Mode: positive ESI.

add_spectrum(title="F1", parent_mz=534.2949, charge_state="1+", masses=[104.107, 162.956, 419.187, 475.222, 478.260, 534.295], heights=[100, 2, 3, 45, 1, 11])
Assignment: A weak lead: LPC 16:0, C24H50NO7P, [M+K]+. Retention time: 7.6 min.
Annotated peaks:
  104.107 C5H14NO+
  475.222 C21H41KO7P+ (C3H9N lost)
  534.295 C24H50KNO7P+ (precursor)

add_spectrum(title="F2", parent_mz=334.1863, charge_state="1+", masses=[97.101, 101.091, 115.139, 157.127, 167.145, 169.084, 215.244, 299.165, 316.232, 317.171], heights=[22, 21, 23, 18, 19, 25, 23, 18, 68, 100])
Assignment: Small ions: 97.101 C7H13+. No confident formula. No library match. Retention time: 8.7 min.

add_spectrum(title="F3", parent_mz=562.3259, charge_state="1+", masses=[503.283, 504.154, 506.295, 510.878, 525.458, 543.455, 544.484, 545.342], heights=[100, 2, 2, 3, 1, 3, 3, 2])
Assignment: Composition C26H54KNO7P+; not identified further. This scan alone may not settle the call. Much of the strong signal is not assigned to this ion. Retention time: 9.1 min.

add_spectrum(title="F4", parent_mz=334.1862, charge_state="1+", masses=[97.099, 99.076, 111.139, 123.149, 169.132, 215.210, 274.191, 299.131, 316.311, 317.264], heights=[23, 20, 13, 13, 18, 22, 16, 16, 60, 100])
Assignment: Composition C15H28NO7+; not identified further. This scan alone may not settle the call. Retention time: 8.1 min.

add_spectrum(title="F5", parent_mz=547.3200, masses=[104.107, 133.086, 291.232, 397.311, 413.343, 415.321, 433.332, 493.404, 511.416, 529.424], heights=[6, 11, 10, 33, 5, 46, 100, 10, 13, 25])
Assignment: Small ions: 133.086 C6H13O3+, 104.107 C5H14NO+. Candidate ion formulas, none certain: C30H47N2O5S+ (76% of fragment height). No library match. Retention time: 8.5 min.

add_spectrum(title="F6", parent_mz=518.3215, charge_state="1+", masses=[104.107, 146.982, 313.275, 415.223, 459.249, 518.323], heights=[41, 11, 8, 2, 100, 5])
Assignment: Likely the lipid LPC 16:0 (C24H50NO7P, [M+Na]+). Retention time: 7.5 min.
Annotated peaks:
  104.107 C5H14NO+
  146.982 C2H5NaO4P+
  313.275 C19H37O3+
  459.249 C21H41NaO7P+ (C3H9N lost)
  518.323 C24H50NNaO7P+ (precursor)

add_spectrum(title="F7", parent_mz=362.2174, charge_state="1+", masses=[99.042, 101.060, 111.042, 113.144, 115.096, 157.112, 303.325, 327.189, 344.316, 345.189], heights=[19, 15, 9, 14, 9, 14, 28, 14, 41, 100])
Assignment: Composition C17H32NO7+; not identified further. This scan alone may not settle the call. Retention time: 8.5 min.

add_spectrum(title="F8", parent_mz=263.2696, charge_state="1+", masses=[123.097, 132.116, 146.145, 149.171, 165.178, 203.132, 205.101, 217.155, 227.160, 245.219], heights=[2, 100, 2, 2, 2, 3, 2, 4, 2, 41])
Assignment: Tentative composition C14H35N2O2+. This scan alone may not settle the call. Retention time: 8.7 min.

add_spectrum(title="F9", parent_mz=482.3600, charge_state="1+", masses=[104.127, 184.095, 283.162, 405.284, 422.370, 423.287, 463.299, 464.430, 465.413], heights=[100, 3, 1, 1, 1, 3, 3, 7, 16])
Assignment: Composition C24H53NO6P+; not identified further. This scan alone may not settle the call. Retention time: 8.2 min.

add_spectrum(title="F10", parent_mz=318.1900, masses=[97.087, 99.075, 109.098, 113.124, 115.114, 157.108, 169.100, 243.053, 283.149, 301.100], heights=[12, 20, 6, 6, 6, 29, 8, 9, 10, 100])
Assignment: Composition C15H28NO6+; not identified further. This scan alone may not settle the call. Much of the strong signal is not assigned to this ion. Retention time: 8.8 min.

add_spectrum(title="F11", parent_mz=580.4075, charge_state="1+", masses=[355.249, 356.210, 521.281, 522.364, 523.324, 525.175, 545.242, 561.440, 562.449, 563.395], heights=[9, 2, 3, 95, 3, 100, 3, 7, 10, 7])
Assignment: Tentative composition C28H59N3O7P+. This scan alone may not settle the call. Retention time: 7.8 min.

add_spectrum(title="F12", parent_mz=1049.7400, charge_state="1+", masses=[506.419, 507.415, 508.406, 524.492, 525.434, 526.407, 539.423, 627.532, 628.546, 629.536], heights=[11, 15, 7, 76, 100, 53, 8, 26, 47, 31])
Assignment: Tentative composition C52H109N2O14P2+. What was isolated is the M+2 isotope of that ion. Retention time: 9.2 min.

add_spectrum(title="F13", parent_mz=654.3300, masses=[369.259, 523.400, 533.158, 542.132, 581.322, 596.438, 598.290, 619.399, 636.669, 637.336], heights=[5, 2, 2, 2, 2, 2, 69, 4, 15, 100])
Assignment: Tentative composition C33H54NO8P2+. This scan alone may not settle the call. Retention time: 8.1 min.

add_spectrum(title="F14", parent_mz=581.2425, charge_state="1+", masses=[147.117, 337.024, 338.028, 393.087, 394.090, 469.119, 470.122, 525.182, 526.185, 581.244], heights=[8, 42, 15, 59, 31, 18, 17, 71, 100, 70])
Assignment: Mass differences fit C4H8 to 525.182. Small ions: 147.117 C11H15+. No confident formula. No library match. Retention time: 8.0 min.

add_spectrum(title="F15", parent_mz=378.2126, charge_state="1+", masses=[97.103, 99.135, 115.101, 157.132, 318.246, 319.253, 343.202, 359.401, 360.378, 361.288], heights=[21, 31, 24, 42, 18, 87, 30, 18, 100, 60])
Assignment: Tentative composition C17H32NO8+. This scan alone may not settle the call. Retention time: 8.6 min.

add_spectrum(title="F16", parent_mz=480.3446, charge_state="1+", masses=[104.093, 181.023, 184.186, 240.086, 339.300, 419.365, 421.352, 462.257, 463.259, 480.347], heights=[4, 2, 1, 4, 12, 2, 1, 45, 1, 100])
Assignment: Composition C24H51NO6P+; not identified further. This scan alone may not settle the call. Retention time: 8.1 min.

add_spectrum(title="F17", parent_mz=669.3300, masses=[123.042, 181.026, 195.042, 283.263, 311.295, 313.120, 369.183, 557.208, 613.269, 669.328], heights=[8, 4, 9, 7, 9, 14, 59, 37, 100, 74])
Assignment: Mass differences fit C4H8 to 613.269. Candidate ion formulas, none certain: C41H46N2NaO5+ (100% of fragment height). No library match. Retention time: 9.0 min.

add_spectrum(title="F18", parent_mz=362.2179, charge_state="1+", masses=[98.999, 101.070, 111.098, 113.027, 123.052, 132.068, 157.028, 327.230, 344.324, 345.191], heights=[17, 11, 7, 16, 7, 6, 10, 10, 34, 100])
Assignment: Likely formula C17H28O7 ([M+NH4]+, ion C17H32NO7+). This scan alone may not settle the call. Retention time: 9.0 min.
Annotated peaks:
  345.191 C17H29O7+ (NH3 lost)

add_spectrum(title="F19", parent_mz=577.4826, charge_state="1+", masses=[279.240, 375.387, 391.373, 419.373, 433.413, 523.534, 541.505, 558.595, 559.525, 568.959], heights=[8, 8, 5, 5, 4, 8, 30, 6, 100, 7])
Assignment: Composition C36H65O5+; not identified further. This scan alone may not settle the call. Much of the strong signal is not assigned to this ion. Retention time: 9.0 min.

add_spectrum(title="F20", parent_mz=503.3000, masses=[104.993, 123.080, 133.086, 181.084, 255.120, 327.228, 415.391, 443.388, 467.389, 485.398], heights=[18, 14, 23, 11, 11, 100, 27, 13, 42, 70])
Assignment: Tentative composition C29H43O7+. This scan alone may not settle the call. Retention time: 9.8 min.

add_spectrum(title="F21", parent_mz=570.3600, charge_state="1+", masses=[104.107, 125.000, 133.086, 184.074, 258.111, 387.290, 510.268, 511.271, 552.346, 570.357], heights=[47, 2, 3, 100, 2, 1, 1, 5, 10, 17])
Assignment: Small ions: 104.107 C5H14NO+. Candidate ion formulas, none certain: C37H48NO4+ (86% of fragment height). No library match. Retention time: 7.3 min.

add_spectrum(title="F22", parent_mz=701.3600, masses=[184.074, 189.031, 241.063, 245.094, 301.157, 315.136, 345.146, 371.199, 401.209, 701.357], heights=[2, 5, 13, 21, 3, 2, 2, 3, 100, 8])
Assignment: Tentative composition C35H59O10P2+. Retention time: 8.6 min.
Annotated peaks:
  189.031 C7H10O4P+
  241.063 C11H14O4P+
  245.094 C11H18O4P+
  401.209 C20H34O6P+
  701.357 C35H59O10P2+ (precursor)

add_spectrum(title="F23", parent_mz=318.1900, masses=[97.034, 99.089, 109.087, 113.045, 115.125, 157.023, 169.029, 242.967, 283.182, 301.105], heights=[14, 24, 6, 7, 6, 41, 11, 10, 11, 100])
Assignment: Composition C15H28NO6+; not identified further. This scan alone may not settle the call. Much of the strong signal is not assigned to this ion. Retention time: 9.4 min.

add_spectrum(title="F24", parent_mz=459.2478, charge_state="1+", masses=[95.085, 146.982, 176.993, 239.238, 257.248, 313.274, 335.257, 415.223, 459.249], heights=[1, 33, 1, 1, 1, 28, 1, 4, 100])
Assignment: Tentatively C=COP(=O)(O)OCC(O)COC(=O)CCCCCCCCCCCCCCC or a related isomer (C21H41O7P, [M+Na]+). Retention time: 7.6 min.
Annotated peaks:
  146.982 C2H5NaO4P+
  313.274 C19H37O3+
  415.223 C19H37NaO6P+ (C2H4O lost)
  459.249 C21H41NaO7P+ (precursor)
Structure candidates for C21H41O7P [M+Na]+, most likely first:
  25% C=COP(=O)(O)OCC(O)COC(=O)CCCCCCCCCCCCCCC
  10% CCCCCCCCCCCCCCCC(=O)OCC(O)COP1(=O)OCCO1 (in silico)
  65% something else

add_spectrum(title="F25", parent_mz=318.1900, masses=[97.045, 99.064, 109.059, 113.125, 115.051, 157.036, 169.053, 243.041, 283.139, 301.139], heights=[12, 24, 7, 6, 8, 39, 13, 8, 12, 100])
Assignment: Composition C15H28NO6+; not identified further. This scan alone may not settle the call. Retention time: 8.2 min.

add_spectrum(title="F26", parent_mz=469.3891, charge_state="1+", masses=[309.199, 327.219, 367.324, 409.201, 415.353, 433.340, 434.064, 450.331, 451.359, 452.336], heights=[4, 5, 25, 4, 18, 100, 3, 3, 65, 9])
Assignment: Tentative composition C28H53O5+. This scan alone may not settle the call. Much of the strong signal is not assigned to this ion. Retention time: 7.5 min.

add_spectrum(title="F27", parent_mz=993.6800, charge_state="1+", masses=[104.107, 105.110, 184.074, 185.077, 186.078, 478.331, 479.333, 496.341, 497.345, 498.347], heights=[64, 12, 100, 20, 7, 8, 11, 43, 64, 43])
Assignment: Tentative composition C48H101N2O14P2+. What was isolated is the M+2 isotope of that ion. Retention time: 7.6 min.

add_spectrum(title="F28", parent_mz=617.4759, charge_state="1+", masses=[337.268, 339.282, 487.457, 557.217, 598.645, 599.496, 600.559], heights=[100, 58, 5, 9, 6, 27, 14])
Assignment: Tentative composition C36H66NaO6+. This scan alone may not settle the call. Retention time: 8.9 min.

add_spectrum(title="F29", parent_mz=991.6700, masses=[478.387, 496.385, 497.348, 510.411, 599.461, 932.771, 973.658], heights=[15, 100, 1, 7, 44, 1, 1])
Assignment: Tentative composition C48H101N2O14P2+. This scan alone may not settle the call. Retention time: 7.7 min.
Annotated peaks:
  510.411 C37H52N+
  599.461 C33H63N2O7+

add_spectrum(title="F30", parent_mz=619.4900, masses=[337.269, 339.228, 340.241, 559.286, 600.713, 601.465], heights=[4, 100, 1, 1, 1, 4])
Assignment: Tentative composition C36H68NaO6+. This scan alone may not settle the call. Retention time: 9.6 min.

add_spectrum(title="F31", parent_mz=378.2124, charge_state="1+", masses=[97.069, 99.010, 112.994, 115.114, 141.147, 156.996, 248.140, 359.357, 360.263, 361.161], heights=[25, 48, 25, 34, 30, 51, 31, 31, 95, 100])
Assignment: No confident formula. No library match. Retention time: 7.3 min.

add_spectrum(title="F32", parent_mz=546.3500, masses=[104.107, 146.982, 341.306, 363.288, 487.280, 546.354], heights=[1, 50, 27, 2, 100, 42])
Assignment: Likely the lipid LPC 18:0 (C26H54NO7P, [M+Na]+). Retention time: 8.7 min.
Annotated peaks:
  146.982 C2H5NaO4P+
  341.306 C21H41O3+
  487.280 C23H45NaO7P+ (C3H9N lost)
  546.354 C26H54NNaO7P+ (precursor)

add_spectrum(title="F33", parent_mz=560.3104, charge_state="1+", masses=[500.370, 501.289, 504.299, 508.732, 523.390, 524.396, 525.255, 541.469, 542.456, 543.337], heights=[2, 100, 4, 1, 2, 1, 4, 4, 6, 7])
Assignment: Composition C26H52KNO7P+; not identified further. This scan alone may not settle the call. Much of the strong signal is not assigned to this ion. Retention time: 7.9 min.

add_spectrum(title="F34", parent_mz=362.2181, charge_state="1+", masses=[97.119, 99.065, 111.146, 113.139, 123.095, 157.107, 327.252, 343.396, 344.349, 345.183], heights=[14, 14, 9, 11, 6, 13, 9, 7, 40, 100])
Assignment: Composition C17H32NO7+; not identified further. This scan alone may not settle the call. Retention time: 9.6 min.

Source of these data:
Instrument: LTQ Velos ETD
Run type: pooled QC
Method: LC-MS/MS lipidomics positive mode
Study: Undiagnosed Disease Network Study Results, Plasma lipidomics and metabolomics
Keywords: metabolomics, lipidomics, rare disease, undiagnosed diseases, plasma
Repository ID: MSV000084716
